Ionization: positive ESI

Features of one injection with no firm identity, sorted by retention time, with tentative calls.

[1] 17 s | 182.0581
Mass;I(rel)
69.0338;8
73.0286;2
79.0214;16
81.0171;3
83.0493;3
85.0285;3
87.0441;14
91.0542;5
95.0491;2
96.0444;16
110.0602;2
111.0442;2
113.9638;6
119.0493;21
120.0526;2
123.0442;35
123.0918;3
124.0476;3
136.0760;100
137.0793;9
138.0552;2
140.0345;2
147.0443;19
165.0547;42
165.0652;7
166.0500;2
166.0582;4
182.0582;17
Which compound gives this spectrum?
By mass alone: 123.0442 C7H7O2+, 91.0542 C7H7+, 87.0441 C4H7O2+, 69.0338 C4H5O+.

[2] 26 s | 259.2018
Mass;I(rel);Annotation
60.0813;6;C3H10N+
70.0655;7;C4H8N+
71.0494;4;C4H7O+
72.0811;5;C4H10N+
81.0337;5;C5H5O+
84.0445;7;C4H6NO+
84.0809;30;C5H10N+
85.0285;4;C4H5O2+
86.0601;4;C4H8NO+
86.0965;13;C5H12N+
87.0441;5;C4H7O2+
98.0601;4;C5H8NO+
100.0757;5;C5H10NO+
113.0347;8;C4H5N2O2+
115.0868;4;C5H11N2O+
116.0708;4;C5H10NO2+
127.0505;15;C5H7N2O2+
128.0708;5;C6H10NO2+
130.0502;7;C5H8NO3+
130.0866;32;C6H12NO2+
144.1022;4;C7H14NO2+
146.0925;5;
154.1231;4;C9H16NO+
156.0658;4;
200.1286;10;C10H18NO3+ (C3H9N lost)
201.0788;6;
228.0979;15;
259.2017;100;C13H27N2O3+ (precursor)
Identity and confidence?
Ion C13H27N2O3+, likely [M+H]+ of C13H26N2O3; structure open.

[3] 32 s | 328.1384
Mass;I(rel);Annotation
70.0655;11;C4H8N+
85.0285;9;C4H5O2+
97.0285;13;C5H5O2+
99.0440;8;C5H7O2+
116.0707;8;C5H10NO2+
120.0810;60;C8H10N+
127.0392;15;C6H7O3+
132.0811;39;C9H10N+
143.0580;10;
160.0757;14;C10H10NO+
166.0863;52;C9H12NO2+
178.0865;45;C10H12NO2+
186.1241;12;
196.0973;34;C10H14NO3+
198.0920;11;C13H12NO+
224.0917;12;C11H14NO4+
244.0969;37;C14H14NO3+ (CH8O4 lost)
246.1125;12;C14H16NO3+ (CH6O4 lost)
247.1071;19;
249.1231;9;
264.1230;54;C14H18NO4+ (CH2O2 + H2O lost)
265.1177;9;
282.1334;11;C14H20NO5+ (CH2O2 lost)
292.1179;82;C15H18NO5+ (2 H2O lost)
293.1111;29;
310.1284;100;C15H20NO6+ (H2O lost)
311.1228;77;
328.1358;9;C15H22NO7+ (precursor)
Best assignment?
Ion C15H22NO7+, likely [M+H]+ of C15H21NO7; structure open.

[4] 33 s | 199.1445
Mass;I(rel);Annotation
70.0655;3;
80.0498;3;
81.0336;3;
84.0445;5;C4H6NO+
86.0965;3;
93.0699;3;
95.0492;4;
100.0757;100;C5H10NO+ (C5H9NO lost)
101.0792;6;
111.0442;2;
121.0649;10;C8H9O+ (C2H10N2O lost)
122.0603;7;C7H8NO+ (C3H11NO lost)
128.9511;7;
130.0502;9;
131.9744;4;
135.0807;3;
135.9458;3;
136.0760;7;C8H10NO+ (C2H9NO lost)
137.0600;3;
139.0758;3;
140.0709;17;C7H10NO2+ (C3H9N lost)
154.0864;12;C8H12NO2+ (C2H7N lost)
155.0705;4;
159.0222;3;
164.0706;3;
168.0656;3;
182.0816;21;
199.1445;8;C10H19N2O2+ (precursor)
Best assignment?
Ion formula probably C10H19N2O2+.

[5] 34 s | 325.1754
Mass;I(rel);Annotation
55.0548;9;C4H7+
70.0655;24;C4H8N+
72.0811;8;C4H10N+
81.0336;9;C5H5O+
83.0492;11;C5H7O+
84.0809;11;C5H10N+
85.0286;8;C4H5O2+
100.0758;30;C5H10NO+
101.0598;13;C5H9O2+
111.0442;17;C6H7O2+
116.0707;9;C5H10NO2+
120.0811;13;C8H10N+
127.0391;8;C6H7O3+
130.0866;8;C6H12NO2+
152.0707;9;C8H10NO2+
181.0973;8;C9H13N2O2+
196.1083;11;
208.0968;12;C11H14NO3+
209.1291;8;C11H17N2O2+
224.0911;8;C11H14NO4+
227.1028;9;C10H15N2O4+ (C6H10O lost)
265.1546;59;C14H21N2O3+ (C2H4O2 lost)
266.1029;8;C13H16NO5+ (C3H9N lost)
266.1580;9;
307.1647;8;C16H23N2O4+ (H2O lost)
308.1491;8;C16H22NO5+ (NH3 lost)
309.1802;8;
325.1755;100;C16H25N2O5+ (precursor)
Which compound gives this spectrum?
Ion formula probably C16H25N2O5+. This scan alone may not settle the call.

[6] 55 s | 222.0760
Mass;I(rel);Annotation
55.0547;41;C4H7+
73.0286;16;C3H5O2+
83.0493;23;C5H7O+
84.0445;19;C4H6NO+
95.0490;18;C6H7O+
101.0598;69;C5H9O2+
109.0286;43;C6H5O2+
113.9639;27;
120.0811;56;C8H10N+
121.0648;22;C8H9O+
122.0602;51;C7H8NO+
122.0966;89;C8H12N+ (C3O4 lost)
137.9645;22;
141.0915;22;
141.9590;23;
148.0760;38;C9H10NO+ (C2H2O3 lost)
155.9748;73;
156.9826;28;
166.0863;44;C9H12NO2+ (C2O2 lost)
169.0497;24;C8H9O4+ (C3H3N lost)
176.0709;77;C10H10NO2+ (CH2O2 lost)
177.1023;19;
177.9566;35;
183.0996;27;
194.0816;30;C10H12NO3+ (CO lost)
200.9728;54;
204.1387;47;
222.0761;100;C11H12NO4+ (precursor)
Annotation?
Ion C11H12NO4+, likely [M+H]+ of C11H11NO4; structure open.

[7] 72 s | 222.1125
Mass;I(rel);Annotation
55.0547;23;C4H7+
59.0496;9;C3H7O+
73.0288;8;C3H5O2+
83.0494;11;C5H7O+
99.0442;14;C5H7O2+
101.0599;25;C5H9O2+
113.9639;21;
119.0496;8;C8H7O+
122.0966;100;C8H12N+
123.0807;7;C8H11O+ (C4H5NO2 lost)
123.1001;11;
134.0967;15;C9H12N+ (C3H4O3 lost)
137.9645;15;
141.9590;14;
143.0707;7;C7H11O3+ (C5H5N lost)
155.9749;39;
156.9830;19;
159.9461;11;
159.9692;8;
165.0549;11;C9H9O3+ (C3H7N lost)
172.9527;7;
176.1073;38;C11H14NO+ (CH2O2 lost)
177.9566;18;
192.0635;8;
200.9729;25;
204.1023;18;C12H14NO2+ (H2O lost)
205.1339;17;
222.1129;40;C12H16NO3+ (precursor)
What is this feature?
Ion C12H16NO3+, likely [M+H]+ of C12H15NO3; structure open.

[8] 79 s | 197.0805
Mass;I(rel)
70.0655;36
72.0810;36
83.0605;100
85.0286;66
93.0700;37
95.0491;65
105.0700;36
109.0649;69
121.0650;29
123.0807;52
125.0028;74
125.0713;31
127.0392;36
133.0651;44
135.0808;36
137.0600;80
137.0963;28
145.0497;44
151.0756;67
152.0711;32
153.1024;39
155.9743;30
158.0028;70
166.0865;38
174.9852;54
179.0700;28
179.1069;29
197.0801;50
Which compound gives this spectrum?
Precursor loses CH2O2 to 151.0756, C2H4O2 to 137.0600, CH2O2 + H2O to 133.0651, C2H2O3 to 123.0807. By mass alone: 152.0711 C8H10NO2+, 145.0497 C6H9O4+, 137.0963 C9H13O+, 137.0600 C8H9O2+, 135.0808 C9H11O+, 127.0392 C6H7O3+, 125.0713 C6H9N2O+, 123.0807 C8H11O+, 121.0650 C8H9O+, 109.0649 C7H9O+, 105.0700 C8H9+, 95.0491 C6H7O+, 93.0700 C7H9+, 85.0286 C4H5O2+.

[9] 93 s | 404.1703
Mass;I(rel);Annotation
50.0697;5;
52.9345;5;
55.0547;15;C4H7+
88.9745;7;
101.0597;29;C5H9O2+
103.0529;6;
130.8457;7;
134.8397;7;
150.0551;27;C8H8NO2+
179.7825;7;
180.0726;7;
286.1078;11;C16H16NO4+
304.1183;16;C16H18NO5+
404.1707;100;C21H26NO7+ (precursor)
Annotation?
Ion formula probably C21H26NO7+.

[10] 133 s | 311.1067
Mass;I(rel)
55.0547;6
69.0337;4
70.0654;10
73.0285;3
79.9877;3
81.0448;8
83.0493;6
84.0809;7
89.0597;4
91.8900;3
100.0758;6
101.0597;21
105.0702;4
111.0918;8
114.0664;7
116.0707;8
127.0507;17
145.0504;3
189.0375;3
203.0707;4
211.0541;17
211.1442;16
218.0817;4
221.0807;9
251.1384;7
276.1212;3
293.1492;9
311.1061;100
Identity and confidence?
By mass alone: 127.0507 C5H7N2O2+, 116.0707 C5H10NO2+, 114.0664 C4H8N3O+, 111.0918 C6H11N2+, 105.0702 C8H9+, 101.0597 C5H9O2+, 100.0758 C5H10NO+, 89.0597 C4H9O2+, 84.0809 C5H10N+, 83.0493 C5H7O+, 81.0448 C4H5N2+, 73.0285 C3H5O2+, 70.0654 C4H8N+, 69.0337 C4H5O+, 55.0547 C4H7+. Often a marker: 89.0597 (polyethylene glycol unit), 84.0809 (lysine or pipecolate immonium), 70.0654 (proline immonium); isomers are possible. Formula candidates: C14H19N2O4S+ (90% of fragment height).

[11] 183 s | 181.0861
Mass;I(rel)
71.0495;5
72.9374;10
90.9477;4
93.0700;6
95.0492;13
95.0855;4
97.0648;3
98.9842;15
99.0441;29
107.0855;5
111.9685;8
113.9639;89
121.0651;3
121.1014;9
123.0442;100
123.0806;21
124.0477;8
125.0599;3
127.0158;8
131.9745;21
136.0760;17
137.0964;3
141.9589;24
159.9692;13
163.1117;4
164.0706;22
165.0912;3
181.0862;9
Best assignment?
Composition C10H13O3+; not identified further. Much of the strong signal is not assigned to this ion.

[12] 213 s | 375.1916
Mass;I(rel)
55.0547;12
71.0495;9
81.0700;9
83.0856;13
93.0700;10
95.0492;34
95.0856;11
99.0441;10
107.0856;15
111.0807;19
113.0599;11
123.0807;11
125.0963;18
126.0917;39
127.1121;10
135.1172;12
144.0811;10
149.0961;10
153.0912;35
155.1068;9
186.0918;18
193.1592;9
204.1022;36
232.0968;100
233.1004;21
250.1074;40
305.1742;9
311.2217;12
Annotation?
Formula candidates: C20H27N2O5+ (91% of fragment height). Under C20H27N2O5+: fragments: 305.1742 C18H25O4+, 250.1074 C13H16NO4+, 232.0968 C13H14NO3+, 204.1022 C12H14NO2+, 193.1592 C13H21O+, 186.0918 C12H12NO+, 155.1068 C9H15O2+, 153.0912 C9H13O2+, 149.0961 C10H13O+, 144.0811 C10H10N+, 135.1172 C10H15+, 127.1121 C8H15O+, 126.0917 C7H12NO+, 125.0963 C8H13O+, 123.0807 C8H11O+, 113.0599 C6H9O2+, 111.0807 C7H11O+, 107.0856 C8H11+, 99.0441 C5H7O2+, 95.0856 C7H11+, 95.0492 C6H7O+, 93.0700 C7H9+, 83.0856 C6H11+, 81.0700 C6H9+, 71.0495 C4H7O+, 55.0547 C4H7+.

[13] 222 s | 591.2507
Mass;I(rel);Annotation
55.0547;6;C4H7+
83.0858;9;C6H11+
108.0446;9;C6H6NO+
126.0914;13;C7H12NO+
136.0399;3;
180.1027;11;
265.0902;4;
266.0975;65;
267.1014;12;
292.1131;20;
295.1367;4;
299.1390;99;C17H19N2O3+
300.1432;16;
308.1450;24;C20H19FNO+
309.1482;5;
329.7324;3;
344.1737;8;
378.1503;7;
396.1604;14;
397.1658;4;
406.2141;4;
438.2079;7;
456.2180;100;
457.2214;31;
466.2334;55;
467.2365;14;
474.1292;3;
482.1990;3;
Best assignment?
Ion C33H36FN2O7+, likely [M+H]+ of C33H35FN2O7; structure open.

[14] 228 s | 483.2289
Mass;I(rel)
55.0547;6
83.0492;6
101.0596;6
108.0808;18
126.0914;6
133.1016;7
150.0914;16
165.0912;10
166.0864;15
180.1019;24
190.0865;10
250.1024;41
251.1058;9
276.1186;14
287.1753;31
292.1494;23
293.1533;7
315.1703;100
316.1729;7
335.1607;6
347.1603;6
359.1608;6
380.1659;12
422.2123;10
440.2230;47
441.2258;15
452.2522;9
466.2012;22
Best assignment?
Precursor loses HNCO to 440.2230. By mass alone: 150.0914 C9H12NO+, 133.1016 C10H13+, 126.0914 C7H12NO+, 108.0808 C7H10N+, 101.0596 C5H9O2+, 83.0492 C5H7O+, 55.0547 C4H7+. Formula candidates: C27H32FN2O5+ (86% of fragment height); C22H35N4O6S+ (92% of fragment height).

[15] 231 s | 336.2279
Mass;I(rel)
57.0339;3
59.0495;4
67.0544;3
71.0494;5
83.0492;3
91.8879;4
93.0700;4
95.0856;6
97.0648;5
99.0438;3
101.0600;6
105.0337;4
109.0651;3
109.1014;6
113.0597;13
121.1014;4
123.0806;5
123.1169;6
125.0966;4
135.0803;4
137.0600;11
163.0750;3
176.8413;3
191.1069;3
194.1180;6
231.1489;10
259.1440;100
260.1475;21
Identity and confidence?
Formula candidates: C18H30N3O3+ (89% of fragment height). Top candidate: [M+H]+ of C18H29N3O3. Under C18H30N3O3+: assigned ions: 259.1440 C15H19N2O2+, 231.1489 C14H19N2O+, 194.1180 C11H16NO2+, 137.0600 C8H9O2+, 123.1169 C9H15+, 123.0806 C8H11O+, 113.0597 C6H9O2+, 109.1014 C8H13+, 101.0600 C5H9O2+, 97.0648 C6H9O+, 95.0856 C7H11+, 71.0494 C4H7O+.
